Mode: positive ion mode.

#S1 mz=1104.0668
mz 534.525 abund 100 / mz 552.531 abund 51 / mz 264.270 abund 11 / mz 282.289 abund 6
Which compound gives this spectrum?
Ion formula probably C70H139N2O6+. Much of the strong signal is not assigned to this ion. Retention time: 430 s.

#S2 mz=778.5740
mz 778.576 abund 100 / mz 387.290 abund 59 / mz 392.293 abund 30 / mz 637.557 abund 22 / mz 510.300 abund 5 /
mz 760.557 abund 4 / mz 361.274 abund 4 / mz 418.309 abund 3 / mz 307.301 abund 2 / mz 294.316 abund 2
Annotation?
A weak lead: PE O-40:6, C45H80NO7P, [M+H]+. Confidence 0.55. Retention time: 438 s.
Peak formulas, by exact mass: m/z 361.274 C23H37O3+ | m/z 387.290 C25H39O3+ | m/z 510.300 C27H45NO6P+ | m/z 637.557 C43H73O3+ | m/z 778.576 precursor

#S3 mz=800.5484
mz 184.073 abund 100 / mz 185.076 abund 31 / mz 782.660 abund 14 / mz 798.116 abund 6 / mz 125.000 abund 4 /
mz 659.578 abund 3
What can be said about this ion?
Ion C43H79NO10P+, likely [M+H]+ of C43H78NO10P; structure open. Class: Glycerophospholipids. Confidence 0.76. Retention time: 439 s.
Peak formulas, by exact mass: m/z 184.073 C5H15NO4P+

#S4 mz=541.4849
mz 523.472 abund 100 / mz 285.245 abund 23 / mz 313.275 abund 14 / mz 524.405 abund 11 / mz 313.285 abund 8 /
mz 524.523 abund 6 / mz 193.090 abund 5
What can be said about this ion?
Ion formula probably C33H65O5+. Retention time: 441 s.
Peak formulas, by exact mass: m/z 313.275 C19H37O3+ | m/z 523.472 C33H63O4+ loss of H2O

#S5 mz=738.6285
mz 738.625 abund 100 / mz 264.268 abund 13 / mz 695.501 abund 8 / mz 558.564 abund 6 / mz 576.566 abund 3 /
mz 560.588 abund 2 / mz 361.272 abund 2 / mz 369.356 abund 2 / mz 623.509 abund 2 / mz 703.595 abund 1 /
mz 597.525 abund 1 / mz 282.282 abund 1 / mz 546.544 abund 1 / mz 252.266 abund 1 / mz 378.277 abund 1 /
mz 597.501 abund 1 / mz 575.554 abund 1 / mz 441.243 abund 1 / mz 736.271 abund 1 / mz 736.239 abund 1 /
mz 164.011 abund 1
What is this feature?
The ion is C44H84NO7+. This scan alone may not settle the call. Retention time: 442 s.

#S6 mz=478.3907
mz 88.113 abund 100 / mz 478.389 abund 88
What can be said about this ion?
The ion is C29H52NO4+. This scan alone may not settle the call. Retention time: 443 s.

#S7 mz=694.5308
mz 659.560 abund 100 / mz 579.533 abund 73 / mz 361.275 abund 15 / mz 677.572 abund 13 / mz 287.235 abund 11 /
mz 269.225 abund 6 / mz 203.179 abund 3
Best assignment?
Reads as inorganic or metal-containing ion. Confidence 0.80. Retention time: 444 s.

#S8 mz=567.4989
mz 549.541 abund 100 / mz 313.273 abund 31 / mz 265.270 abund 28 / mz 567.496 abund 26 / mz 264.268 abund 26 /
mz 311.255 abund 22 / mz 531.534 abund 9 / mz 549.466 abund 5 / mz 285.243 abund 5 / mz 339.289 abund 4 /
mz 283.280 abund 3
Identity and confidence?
The ion is C35H67O5+. Much of the strong signal is not assigned to this ion. Retention time: 446 s.

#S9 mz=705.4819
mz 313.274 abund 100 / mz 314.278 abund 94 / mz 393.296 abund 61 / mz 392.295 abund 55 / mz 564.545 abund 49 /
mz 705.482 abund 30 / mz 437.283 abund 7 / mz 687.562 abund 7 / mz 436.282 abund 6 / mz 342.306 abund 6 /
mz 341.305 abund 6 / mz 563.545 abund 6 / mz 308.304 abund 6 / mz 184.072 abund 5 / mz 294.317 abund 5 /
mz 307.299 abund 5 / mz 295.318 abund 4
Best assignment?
Ion formula probably C43H70KO5+. Another ion of the same compound would help confirm this. Retention time: 451 s.

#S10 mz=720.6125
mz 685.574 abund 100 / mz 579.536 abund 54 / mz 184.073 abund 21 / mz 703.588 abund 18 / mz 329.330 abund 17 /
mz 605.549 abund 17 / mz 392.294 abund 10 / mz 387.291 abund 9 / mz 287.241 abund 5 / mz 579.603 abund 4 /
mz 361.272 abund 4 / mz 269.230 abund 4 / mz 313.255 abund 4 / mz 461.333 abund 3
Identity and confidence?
Losses from the precursor: NH3 to 703.588, H2O + NH3 to 685.574. No formula scored well. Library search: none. Retention time: 451 s.

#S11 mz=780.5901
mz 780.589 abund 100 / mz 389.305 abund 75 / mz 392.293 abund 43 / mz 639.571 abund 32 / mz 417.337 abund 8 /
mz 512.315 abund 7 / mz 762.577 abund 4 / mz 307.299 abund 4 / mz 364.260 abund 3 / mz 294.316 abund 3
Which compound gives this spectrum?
A weak lead: PE O-40:5, C45H82NO7P, [M+H]+. Confidence 0.52. Retention time: 452 s.
Peak formulas, by exact mass: m/z 307.299 C21H39O+ | m/z 364.260 C18H39NO4P+ | m/z 389.305 C25H41O3+ | m/z 417.337 C27H45O3+ | m/z 512.315 C27H47NO6P+ | m/z 639.571 C43H75O3+ | m/z 762.577 C45H81NO6P+ loss of H2O | m/z 780.589 precursor

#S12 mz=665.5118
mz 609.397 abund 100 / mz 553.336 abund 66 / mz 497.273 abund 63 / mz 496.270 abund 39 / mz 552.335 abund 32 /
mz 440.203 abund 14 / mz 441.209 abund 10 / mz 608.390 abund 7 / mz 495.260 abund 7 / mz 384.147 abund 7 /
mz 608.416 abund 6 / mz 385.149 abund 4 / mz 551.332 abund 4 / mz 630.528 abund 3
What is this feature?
The ion is C41H70NaO5+. Another ion of the same compound would help confirm this. Retention time: 454 s.

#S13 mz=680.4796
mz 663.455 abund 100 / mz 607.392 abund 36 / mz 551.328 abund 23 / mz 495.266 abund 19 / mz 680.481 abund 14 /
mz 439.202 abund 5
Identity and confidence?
Tentatively Tris(2,4-di-tert-butylphenyl)phosphate, CC(C)(C)c1ccc(OP(=O)(Oc2ccc(C(C)(C)C)cc2C(C)(C)C)Oc2ccc(C(C)(C)C)cc2C(C)(C)C)c(C(C)(C)C)c1 (C42H63O4P, [M+NH4]+). Class: Organic phosphoric acids and derivatives. Confidence 0.50. Retention time: 454 s.
Peak formulas, by exact mass: m/z 439.202 C26H32O4P+ | m/z 495.266 C30H40O4P+ | m/z 551.328 C34H48O4P+ | m/z 607.392 C38H56O4P+ loss of C4H11N | m/z 663.455 C42H64O4P+ loss of NH3 | m/z 680.481 precursor
Possible structures for C42H63O4P [M+NH4]+ (probability): Tris(2,4-di-tert-butylphenyl)phosphate, CC(C)(C)c1ccc(OP(=O)(Oc2ccc(C(C)(C)C)cc2C(C)(C)C)Oc2ccc(C(C)(C)C)cc2C(C)(C)C)c(C(C)(C)C)c1 0.50 | tris(3,5-ditert-butylphenyl) phosphate, CC(C)(C)c1cc(OP(=O)(Oc2cc(C(C)(C)C)cc(C(C)(C)C)c2)Oc2cc(C(C)(C)C)cc(C(C)(C)C)c2)cc(C(C)(C)C)c1 0.04 | none of these 0.46

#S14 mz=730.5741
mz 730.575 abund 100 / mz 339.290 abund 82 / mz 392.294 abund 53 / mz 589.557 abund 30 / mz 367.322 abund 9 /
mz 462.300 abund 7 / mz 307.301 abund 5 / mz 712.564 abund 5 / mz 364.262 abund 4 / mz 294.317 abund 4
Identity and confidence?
A weak lead: PE O-36:2, C41H80NO7P, [M+H]+. Confidence 0.55. Retention time: 456 s.
Peak formulas, by exact mass: m/z 307.301 C21H39O+ | m/z 339.290 C21H39O3+ | m/z 367.322 C23H43O3+ | m/z 462.300 C23H45NO6P+ | m/z 589.557 C39H73O3+ | m/z 712.564 C41H79NO6P+ loss of H2O | m/z 730.575 precursor

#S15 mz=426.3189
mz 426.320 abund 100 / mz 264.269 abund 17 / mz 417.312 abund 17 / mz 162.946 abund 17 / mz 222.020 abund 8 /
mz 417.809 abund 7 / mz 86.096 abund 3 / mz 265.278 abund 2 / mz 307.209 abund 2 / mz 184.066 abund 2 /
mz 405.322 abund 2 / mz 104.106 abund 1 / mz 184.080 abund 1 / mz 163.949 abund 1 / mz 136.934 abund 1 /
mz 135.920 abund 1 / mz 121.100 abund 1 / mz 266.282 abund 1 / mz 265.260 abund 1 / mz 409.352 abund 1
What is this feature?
Fragments with one fitting formula: 104.106 C5H14NO+, 86.096 C5H12N+. No formula scored well. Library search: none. Retention time: 458 s.

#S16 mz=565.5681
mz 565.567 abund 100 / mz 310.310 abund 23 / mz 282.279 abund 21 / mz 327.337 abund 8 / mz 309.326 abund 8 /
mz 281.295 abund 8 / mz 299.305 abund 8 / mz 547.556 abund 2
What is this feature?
Likely N-[2-(hexadecanoylamino)ethyl]octadecanamide, CCCCCCCCCCCCCCCCCC(=O)NCCNC(=O)CCCCCCCCCCCCCCC or a close isomer (C36H72N2O2, [M+H]+). Class: Fatty Acyls. Confidence 0.73. Retention time: 460 s.
Peak formulas, by exact mass: m/z 281.295 C18H37N2+ | m/z 282.279 C18H36NO+ | m/z 299.305 C18H39N2O+ | m/z 309.326 C20H41N2+ | m/z 310.310 C20H40NO+ | m/z 327.337 C20H43N2O+ | m/z 547.556 C36H71N2O+ loss of H2O | m/z 565.567 precursor
Possible structures for C36H72N2O2 [M+H]+ (probability): N-[2-(hexadecanoylamino)ethyl]octadecanamide, CCCCCCCCCCCCCCCCCC(=O)NCCNC(=O)CCCCCCCCCCCCCCC 0.73 | none of these 0.27

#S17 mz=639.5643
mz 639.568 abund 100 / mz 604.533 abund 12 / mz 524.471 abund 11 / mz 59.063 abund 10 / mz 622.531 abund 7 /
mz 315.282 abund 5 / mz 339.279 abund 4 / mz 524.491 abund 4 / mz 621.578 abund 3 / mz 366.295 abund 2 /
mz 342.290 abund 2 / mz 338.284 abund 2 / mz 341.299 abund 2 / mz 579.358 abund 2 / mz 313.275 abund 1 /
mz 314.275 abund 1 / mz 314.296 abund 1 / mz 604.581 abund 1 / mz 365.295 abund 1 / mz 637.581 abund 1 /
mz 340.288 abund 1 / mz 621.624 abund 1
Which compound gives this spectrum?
Ion formula probably C38H75N2O5+. Another ion of the same compound would help confirm this. Confidence 0.72. Retention time: 463 s.
Peak formulas, by exact mass: m/z 313.275 C19H37O3+ | m/z 314.296 C23H38+• | m/z 338.284 C24H36N+ | m/z 339.279 C23H35N2+ | m/z 342.290 C24H38O+• | m/z 524.471 C35H60N2O+• | m/z 604.533 C38H70NO4+ loss of H2O + NH3 | m/z 639.568 precursor

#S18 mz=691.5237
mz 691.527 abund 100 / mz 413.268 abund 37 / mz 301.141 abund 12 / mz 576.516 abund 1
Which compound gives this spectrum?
Ion formula probably C43H72NaO5+. Retention time: 464 s.
Peak formulas, by exact mass: m/z 301.141 C16H22NaO4+ | m/z 691.527 precursor

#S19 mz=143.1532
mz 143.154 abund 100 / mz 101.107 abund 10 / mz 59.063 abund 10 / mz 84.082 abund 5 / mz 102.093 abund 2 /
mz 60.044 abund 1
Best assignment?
Ion C8H19N2+, likely [M+H]+ of C8H18N2; structure open. Class: Organonitrogen compounds. Confidence 0.87. Retention time: 465 s.
Peak formulas, by exact mass: m/z 84.082 C5H10N+ loss of C3H9N | m/z 101.107 C5H13N2+ loss of C3H6 | m/z 143.154 precursor
Possible structures for C8H18N2 [M+H]+ (probability): N,N'-di(propan-2-yl)ethene-1,2-diamine, CC(C)NC=CNC(C)C 0.06 | N,N'-di(propan-2-yl)ethanimidamide, CC(=NC(C)C)NC(C)C 0.06 | none of these 0.88

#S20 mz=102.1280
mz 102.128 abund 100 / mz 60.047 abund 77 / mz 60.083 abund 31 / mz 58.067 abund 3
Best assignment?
Ion formula probably C6H16N+. Retention time: 468 s.

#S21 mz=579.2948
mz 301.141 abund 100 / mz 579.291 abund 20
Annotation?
The ion is C32H44NaO8+. This scan alone may not settle the call. Confidence 0.96. Retention time: 468 s.
Peak formulas, by exact mass: m/z 301.141 C16H22NaO4+ | m/z 579.291 precursor

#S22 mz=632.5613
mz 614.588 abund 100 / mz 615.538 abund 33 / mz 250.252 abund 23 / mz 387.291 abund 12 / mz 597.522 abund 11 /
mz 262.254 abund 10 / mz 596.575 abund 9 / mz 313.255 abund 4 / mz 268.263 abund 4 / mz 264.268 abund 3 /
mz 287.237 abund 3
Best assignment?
Ion formula probably C40H74NO4+. Retention time: 469 s.

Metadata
Sample origin: Mus musculus
Material: macrophages
Treatment: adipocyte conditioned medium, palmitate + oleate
Method: QTOF positive mode
Genotype: RAGE knockout
Title: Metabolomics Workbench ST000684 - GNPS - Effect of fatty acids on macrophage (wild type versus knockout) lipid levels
